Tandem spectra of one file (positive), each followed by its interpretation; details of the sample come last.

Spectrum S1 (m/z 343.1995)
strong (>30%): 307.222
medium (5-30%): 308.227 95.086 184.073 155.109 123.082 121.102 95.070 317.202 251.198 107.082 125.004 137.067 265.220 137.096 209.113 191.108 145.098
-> Precursor loses HCl to 307.222. Low-mass fragments fit 121.102 C9H13+, 95.086 C7H11+. No confident formula. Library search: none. RT 6.8 min.

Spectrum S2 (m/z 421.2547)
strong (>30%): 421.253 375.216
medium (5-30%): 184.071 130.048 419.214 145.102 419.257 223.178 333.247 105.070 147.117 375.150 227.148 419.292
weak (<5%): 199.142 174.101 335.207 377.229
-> Precursor loses C2H6O to 375.216. Low-mass fragments fit 147.117 C11H15+. No confident formula. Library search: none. RT 7.0 min.

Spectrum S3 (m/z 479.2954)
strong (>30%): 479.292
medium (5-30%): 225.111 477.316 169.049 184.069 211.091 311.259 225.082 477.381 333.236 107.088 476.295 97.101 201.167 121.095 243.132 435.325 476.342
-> Precursor loses C6H10O4 to 333.236. Low-mass fragments fit 97.101 C7H13+. No confident formula. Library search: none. RT 7.3 min.

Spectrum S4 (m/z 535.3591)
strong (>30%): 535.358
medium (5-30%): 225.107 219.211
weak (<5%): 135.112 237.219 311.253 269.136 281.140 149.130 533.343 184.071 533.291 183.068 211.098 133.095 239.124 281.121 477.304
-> Low-mass fragments fit 133.095 C5H13N2O2+. No confident formula. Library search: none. RT 7.9 min.

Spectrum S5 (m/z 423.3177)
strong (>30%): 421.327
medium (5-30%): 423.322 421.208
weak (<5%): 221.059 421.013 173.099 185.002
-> Composition C27H44NaO2+; not identified further. Another ion of the same compound would help confirm this. Some main peaks are unassigned, so the spectrum may be mixed. RT 8.0 min.

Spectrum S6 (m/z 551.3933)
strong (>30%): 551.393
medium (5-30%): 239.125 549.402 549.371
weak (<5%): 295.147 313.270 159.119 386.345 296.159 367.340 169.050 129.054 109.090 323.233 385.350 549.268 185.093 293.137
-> Best ion formula, uncertain: C30H56NaO7+. Another ion of the same compound would help confirm this. RT 8.4 min.

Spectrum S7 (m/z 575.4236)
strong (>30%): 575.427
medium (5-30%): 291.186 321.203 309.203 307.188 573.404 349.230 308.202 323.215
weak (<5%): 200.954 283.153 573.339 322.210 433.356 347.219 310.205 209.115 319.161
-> Best ion formula, uncertain: C33H60NaO6+. This spectrum alone may not be enough to confirm it. RT 8.6 min.

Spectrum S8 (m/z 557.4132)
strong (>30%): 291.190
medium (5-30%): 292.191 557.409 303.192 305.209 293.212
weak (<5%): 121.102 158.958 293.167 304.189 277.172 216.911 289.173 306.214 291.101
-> Candidate ion formulas, none certain: C30H57N2O7+, score 0.14. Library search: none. RT 8.8 min.

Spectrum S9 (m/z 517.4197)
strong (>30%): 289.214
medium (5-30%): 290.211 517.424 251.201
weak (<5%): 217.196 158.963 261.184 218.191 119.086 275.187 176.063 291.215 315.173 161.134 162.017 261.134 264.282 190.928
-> Candidate ion formulas, none certain: C28H57N2O6+, score 0.20. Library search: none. RT 9.6 min.

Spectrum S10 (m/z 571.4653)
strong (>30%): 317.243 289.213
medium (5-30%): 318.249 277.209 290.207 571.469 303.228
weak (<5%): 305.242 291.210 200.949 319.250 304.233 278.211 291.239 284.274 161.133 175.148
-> Candidate ion formulas, none certain: C32H63N2O6+, score 0.15. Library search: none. RT 10.1 min.

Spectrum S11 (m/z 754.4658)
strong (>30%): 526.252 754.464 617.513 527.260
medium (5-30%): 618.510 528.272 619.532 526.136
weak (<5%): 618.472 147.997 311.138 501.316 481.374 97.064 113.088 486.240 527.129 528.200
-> Candidate ion formulas, none certain: C40H69NO10P+, score 0.25. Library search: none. RT 10.2 min.

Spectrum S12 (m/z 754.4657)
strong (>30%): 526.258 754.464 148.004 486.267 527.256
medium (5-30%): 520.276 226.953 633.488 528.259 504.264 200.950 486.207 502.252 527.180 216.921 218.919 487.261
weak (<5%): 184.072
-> Tentatively the lipid PS 34:5 (C40H68NO10P, [M+H]+). Confidence 0.56. RT 12.2 min.
Peaks: 184.072 C5H15NO4P+; 502.252 C24H41NO8P+; 526.258 C26H41NO8P+; 754.464 C40H69NO10P+ precursor

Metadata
Source given for the study: animalia
MS platform: maXis
Preparation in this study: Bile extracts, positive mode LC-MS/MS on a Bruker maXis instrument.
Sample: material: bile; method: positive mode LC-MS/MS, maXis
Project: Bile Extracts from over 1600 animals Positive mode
